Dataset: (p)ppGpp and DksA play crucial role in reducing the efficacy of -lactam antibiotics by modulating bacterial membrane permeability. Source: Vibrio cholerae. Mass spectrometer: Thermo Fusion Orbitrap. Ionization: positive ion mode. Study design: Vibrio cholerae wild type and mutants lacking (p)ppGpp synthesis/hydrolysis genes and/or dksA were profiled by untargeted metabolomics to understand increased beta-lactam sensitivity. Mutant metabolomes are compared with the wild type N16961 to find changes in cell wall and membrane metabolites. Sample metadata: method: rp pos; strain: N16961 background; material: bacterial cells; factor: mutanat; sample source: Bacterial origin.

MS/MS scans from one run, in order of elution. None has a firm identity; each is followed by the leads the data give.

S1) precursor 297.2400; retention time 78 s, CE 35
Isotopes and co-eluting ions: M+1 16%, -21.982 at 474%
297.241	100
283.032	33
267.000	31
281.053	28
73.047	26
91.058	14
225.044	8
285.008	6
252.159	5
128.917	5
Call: The ion is C16H34NaO3+. Another ion of the same compound would help confirm this. Much of the strong signal is not assigned to this ion.

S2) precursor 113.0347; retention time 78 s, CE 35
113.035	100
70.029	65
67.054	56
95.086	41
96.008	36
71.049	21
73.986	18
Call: The ion is C4H5N2O2+. A better scan would help confirm this.

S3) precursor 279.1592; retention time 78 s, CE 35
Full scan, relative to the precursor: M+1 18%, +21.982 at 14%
149.024	100	C8H5O3+ (C8H18O lost)
57.070	12	C4H9+
219.058	7
201.047	3
121.029	3
113.056	2
Call: [M+H]+ of C16H22O4; probably Dibutyl phthalate, CCCCOC(=O)c1ccccc1C(=O)OCCCC or a near isomer.
Chance of each structure for C16H22O4 [M+H]+: Dibutyl phthalate, CCCCOC(=O)c1ccccc1C(=O)OCCCC, p=0.82; Diisobutyl phthalate, CC(C)COC(=O)c1ccccc1C(=O)OCC(C)C, p=0.06; something else, p=0.12

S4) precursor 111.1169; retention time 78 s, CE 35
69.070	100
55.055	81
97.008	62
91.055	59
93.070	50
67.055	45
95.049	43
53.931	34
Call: The ion is C8H15+. The spectrum may be mixed.

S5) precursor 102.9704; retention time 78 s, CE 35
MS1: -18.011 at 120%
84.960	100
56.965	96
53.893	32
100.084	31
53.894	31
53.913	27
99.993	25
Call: Reads as inorganic or metal-containing ion.

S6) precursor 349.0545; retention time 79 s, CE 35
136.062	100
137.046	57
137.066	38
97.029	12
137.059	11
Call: The ion is C10H14N4O8P+. A better scan would help confirm this. The spectrum may be mixed.

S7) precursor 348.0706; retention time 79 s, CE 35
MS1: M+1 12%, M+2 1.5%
136.062	100	C5H6N5+
97.029	7	C5H5O2+
348.072	4	precursor
Call: Tentatively adenosine 5'-monophosphate, Nc1ncnc2c1ncn2C1OC(COP(=O)(O)O)C(O)C1O or a related isomer (C10H14N5O7P, [M+H]+).
Chance of each structure: adenosine 5'-monophosphate, Nc1ncnc2c1ncn2C1OC(COP(=O)(O)O)C(O)C1O as [M+H]+, p=0.41; 2'-Adenylic acid, Nc1ncnc2c1ncn2C1OC(CO)C(O)C1OP(=O)(O)O as [M+H]+, p=0.11; 3'-AMP, Nc1ncnc2c1ncn2C1OC(CO)C(OP(=O)(O)O)C1O as [M+H]+, p=0.05; Nc1ncnc2c1ncn2C1OC(CO)C(O[P+](O)(O)O)C1O as [M]+, p=0.04; Alpha-adenosine monophosphate, Nc1ncnc2ncn(C3OC(COP(=O)(O)O)C(O)C3O)c12 as [M+H]+, p=0.03; something else, p=0.36

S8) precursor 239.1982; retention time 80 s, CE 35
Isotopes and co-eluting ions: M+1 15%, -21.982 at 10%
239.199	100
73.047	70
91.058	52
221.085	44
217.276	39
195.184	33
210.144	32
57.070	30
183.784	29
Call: Reads as siloxane background ion.

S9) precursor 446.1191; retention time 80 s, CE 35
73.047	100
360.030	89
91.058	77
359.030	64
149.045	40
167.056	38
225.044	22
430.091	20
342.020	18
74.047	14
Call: Reads as siloxane background ion.

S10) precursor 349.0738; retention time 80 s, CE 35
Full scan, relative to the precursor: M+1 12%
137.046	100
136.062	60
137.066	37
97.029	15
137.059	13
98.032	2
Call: Tentatively adenosine 5'-monophosphate, Nc1ncnc2c1ncn2C1OC(COP(=O)(O)O)C(O)C1O or a related isomer (C10H14N5O7P, [M+H]+). What was isolated is the M+1 isotope of that ion.

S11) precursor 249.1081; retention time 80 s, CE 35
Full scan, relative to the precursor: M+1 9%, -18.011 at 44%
84.045	100	C4H6NO+ (C5H11NO5 lost)
120.066	69	C4H10NO3+ (C5H7NO3 lost)
102.056	43	C4H8NO2+ (C5H9NO4 lost)
74.060	37	C3H8NO+ (C6H9NO5 lost)
231.098	28	C9H15N2O5+ (H2O lost)
213.088	22	C9H13N2O4+ (2 H2O lost)
56.050	16	C3H6N+ (C6H11NO6 lost)
140.071	14	C7H10NO2+ (C2H7NO4 lost)
130.050	9	C5H8NO3+ (C4H9NO3 lost)
185.092	7	C8H13N2O3+ (CH2O2 + H2O lost)
Call: Likely gamma-glutamylthreonine, CC(O)C(NC(=O)CCC(N)C(=O)O)C(=O)O (C9H16N2O6, [M+H]+). Class: Carboxylic acids and derivatives.
Chance of each structure for C9H16N2O6 [M+H]+: gamma-glutamylthreonine, CC(O)C(NC(=O)CCC(N)C(=O)O)C(=O)O, p=0.76; something else, p=0.24

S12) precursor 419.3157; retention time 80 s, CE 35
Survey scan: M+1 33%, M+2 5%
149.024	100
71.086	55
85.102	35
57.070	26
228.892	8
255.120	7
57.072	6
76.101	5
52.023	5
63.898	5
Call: Formula candidates: C26H43O4+, score 0.84. Top candidate: [M+H]+ of C26H42O4. Assuming C26H43O4+: fragments: 149.024 C8H5O3+, 85.102 C6H13+, 71.086 C5H11+, 57.070 C4H9+. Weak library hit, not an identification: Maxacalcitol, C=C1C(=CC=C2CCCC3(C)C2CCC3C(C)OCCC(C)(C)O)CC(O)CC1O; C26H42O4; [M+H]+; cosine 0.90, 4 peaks.

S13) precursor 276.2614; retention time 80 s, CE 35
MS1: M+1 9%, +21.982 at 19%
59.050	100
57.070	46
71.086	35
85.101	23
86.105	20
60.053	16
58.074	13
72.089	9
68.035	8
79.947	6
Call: Ion C16H35O3+, likely [M+H]+ of C16H34O3; structure open. What was isolated is the M+1 isotope of that ion.

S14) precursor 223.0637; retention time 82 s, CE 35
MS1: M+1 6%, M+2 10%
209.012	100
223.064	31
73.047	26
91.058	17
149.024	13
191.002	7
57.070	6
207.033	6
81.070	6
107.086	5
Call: Reads as metal adduct ion.

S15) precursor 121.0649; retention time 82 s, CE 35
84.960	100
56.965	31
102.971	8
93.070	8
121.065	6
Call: The ion is C8H9O+. Possibly formed in the source. Much of the strong signal is not assigned to this ion. The spectrum may be mixed.

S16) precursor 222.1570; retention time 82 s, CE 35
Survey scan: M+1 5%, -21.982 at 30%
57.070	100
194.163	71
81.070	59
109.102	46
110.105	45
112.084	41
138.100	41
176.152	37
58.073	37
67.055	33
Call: [M+H]+ of C14H20O2; best candidate, uncertain: 2,6-Di-tert-butyl-1,4-benzoquinone, CC(C)(C)C1=CC(=O)C=C(C(C)(C)C)C1=O. What was isolated is the M+1 isotope of that ion.

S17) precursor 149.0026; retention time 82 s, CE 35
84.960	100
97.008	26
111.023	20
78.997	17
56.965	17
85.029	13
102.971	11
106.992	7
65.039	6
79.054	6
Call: Likely calcium adduct ion: CaC5H5N2O+. The spectrum may be mixed.

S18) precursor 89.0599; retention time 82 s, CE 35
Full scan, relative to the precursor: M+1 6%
61.029	100	C2H5O2+ (C2H4 lost)
70.066	4
52.059	4
77.902	4
Call: Ion C4H9O2+, likely [M+H]+ of C4H8O2; structure open.
Chance of each structure for C4H8O2 [M+H]+: Ethyl acetate, CCOC(C)=O, p=0.34; Isopropyl formate, CC(C)OC=O, p=0.07; 1,3-Dioxane, C1COCOC1, p=0.03; something else, p=0.56

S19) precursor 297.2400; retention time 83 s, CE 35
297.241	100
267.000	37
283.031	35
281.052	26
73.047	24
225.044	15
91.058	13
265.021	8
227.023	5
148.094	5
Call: The ion is C16H34NaO3+. Another ion of the same compound would help confirm this. Much of the strong signal is not assigned to this ion. The spectrum may be mixed.

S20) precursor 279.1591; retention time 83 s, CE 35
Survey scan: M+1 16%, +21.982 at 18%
149.024	100	C8H5O3+ (C8H18O lost)
57.070	11	C4H9+
219.057	7
121.029	5	C7H5O2+ (C9H18O2 lost)
59.049	3
201.046	3
250.196	2
103.076	2
Call: [M+H]+ of C16H22O4; probably Dibutyl phthalate, CCCCOC(=O)c1ccccc1C(=O)OCCCC or a near isomer. Class: Benzene and substituted derivatives.
Chance of each structure for C16H22O4 [M+H]+: Dibutyl phthalate, CCCCOC(=O)c1ccccc1C(=O)OCCCC, p=0.81; Diisobutyl phthalate, CC(C)COC(=O)c1ccccc1C(=O)OCC(C)C, p=0.06; something else, p=0.13

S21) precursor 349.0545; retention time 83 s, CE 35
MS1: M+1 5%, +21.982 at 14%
137.046	100	C5H5N4O+
136.062	15
97.029	10	C5H5O2+
Call: [M+H]+ of C10H13N4O8P; best candidate, uncertain: Inosine-5'-monophosphate, O=c1nc[nH]c2c1ncn2C1OC(COP(=O)(O)O)C(O)C1O.
Chance of each structure for C10H13N4O8P [M+H]+: Inosine-5'-monophosphate, O=c1nc[nH]c2c1ncn2C1OC(COP(=O)(O)O)C(O)C1O, p=0.68; something else, p=0.32

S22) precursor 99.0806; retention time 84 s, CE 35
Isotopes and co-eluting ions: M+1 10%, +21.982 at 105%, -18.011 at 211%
81.070	100	C6H9+ (H2O lost)
79.055	61
99.081	27	precursor
55.054	18	C4H7+ (C2H4O lost)
53.039	11	C4H5+ (C2H6O lost)
Call: Ion C6H11O+, likely [M+H]+ of C6H10O; structure open.
Chance of each structure for C6H10O [M+H]+: Cyclohexanone, O=C1CCCCC1, p=0.21; 3-methylcyclopentanone, CC1CCC(=O)C1, p=0.08; 4-hexen-3-one, CC=CC(=O)CC, p=0.07; something else, p=0.64

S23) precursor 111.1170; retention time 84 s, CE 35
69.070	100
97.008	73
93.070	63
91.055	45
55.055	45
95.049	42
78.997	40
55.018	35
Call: The ion is C8H15+. Much of the strong signal is not assigned to this ion. The spectrum may be mixed.

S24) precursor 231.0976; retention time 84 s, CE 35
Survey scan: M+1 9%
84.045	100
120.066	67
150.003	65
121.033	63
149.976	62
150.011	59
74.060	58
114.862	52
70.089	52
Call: Ion formula probably C9H15N2O5+. Much of the strong signal is not assigned to this ion.

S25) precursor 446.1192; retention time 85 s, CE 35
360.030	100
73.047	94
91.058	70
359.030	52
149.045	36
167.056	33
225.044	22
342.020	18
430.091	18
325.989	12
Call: Reads as siloxane background ion.

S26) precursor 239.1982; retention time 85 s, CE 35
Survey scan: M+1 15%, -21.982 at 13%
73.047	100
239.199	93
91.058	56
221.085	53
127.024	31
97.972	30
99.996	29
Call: Reads as siloxane background ion.

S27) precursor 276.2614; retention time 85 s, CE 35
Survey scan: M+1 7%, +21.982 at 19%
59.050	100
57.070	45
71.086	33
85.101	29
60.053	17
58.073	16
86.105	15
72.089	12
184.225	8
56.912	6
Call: Ion C16H35O3+, likely [M+H]+ of C16H34O3; structure open. What was isolated is the M+1 isotope of that ion.

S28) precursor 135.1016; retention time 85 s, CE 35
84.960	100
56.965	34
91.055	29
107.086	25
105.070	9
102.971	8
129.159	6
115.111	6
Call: Ion formula probably C6H15O3+. Much of the strong signal is not assigned to this ion. The spectrum may be mixed.

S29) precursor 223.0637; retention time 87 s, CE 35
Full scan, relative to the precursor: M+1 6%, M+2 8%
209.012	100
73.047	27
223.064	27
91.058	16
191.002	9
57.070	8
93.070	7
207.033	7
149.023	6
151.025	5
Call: Reads as metal adduct ion.

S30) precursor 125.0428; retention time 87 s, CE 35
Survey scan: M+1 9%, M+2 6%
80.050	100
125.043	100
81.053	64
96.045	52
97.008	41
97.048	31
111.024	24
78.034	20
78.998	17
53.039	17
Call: The ion is C6H6NO2+. What was isolated is the M+1 isotope of that ion.

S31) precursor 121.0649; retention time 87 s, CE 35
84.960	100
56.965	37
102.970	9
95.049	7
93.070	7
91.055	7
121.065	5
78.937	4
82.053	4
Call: Ion formula probably C8H9O+. This spectrum alone may not be enough to confirm it. Much of the strong signal is not assigned to this ion. The spectrum may be mixed.

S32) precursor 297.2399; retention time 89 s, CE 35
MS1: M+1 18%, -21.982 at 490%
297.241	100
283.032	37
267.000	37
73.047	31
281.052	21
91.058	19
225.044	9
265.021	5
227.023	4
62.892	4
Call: The ion is C16H34NaO3+. Another ion of the same compound would help confirm this. Much of the strong signal is not assigned to this ion.

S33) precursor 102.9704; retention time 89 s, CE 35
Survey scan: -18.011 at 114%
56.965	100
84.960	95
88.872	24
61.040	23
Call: Reads as inorganic or metal-containing ion.

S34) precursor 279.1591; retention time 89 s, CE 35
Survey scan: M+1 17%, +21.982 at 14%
149.024	100	C8H5O3+ (C8H18O lost)
57.070	8	C4H9+
219.058	7
59.049	3
121.029	3
129.996	2
201.047	2
Call: [M+H]+ of C16H22O4; probably Dibutyl phthalate, CCCCOC(=O)c1ccccc1C(=O)OCCCC or a near isomer. Class: Benzene and substituted derivatives.
Chance of each structure for C16H22O4 [M+H]+: Dibutyl phthalate, CCCCOC(=O)c1ccccc1C(=O)OCCCC, p=0.82; Diisobutyl phthalate, CC(C)COC(=O)c1ccccc1C(=O)OCC(C)C, p=0.06; something else, p=0.12
